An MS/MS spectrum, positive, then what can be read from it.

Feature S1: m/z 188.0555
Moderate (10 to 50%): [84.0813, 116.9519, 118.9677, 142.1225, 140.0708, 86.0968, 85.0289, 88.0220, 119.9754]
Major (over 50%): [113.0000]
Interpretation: Small ions: 85.0289 C4H5O2+, 84.0813 C5H10N+. Commonly read as 84.0813 (lysine or pipecolate immonium), though other structures fit. Eluted at 0.4 min.

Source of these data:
Sample origin: Mus musculus
Mass spectrometer: Q Exactive
Material: heart slices
Latitude and longitude as deposited: 35.19 N, 97.44 W
Extract: methanol-water (1:1)
Method: C8 column, positive mode, Q Exactive
Study: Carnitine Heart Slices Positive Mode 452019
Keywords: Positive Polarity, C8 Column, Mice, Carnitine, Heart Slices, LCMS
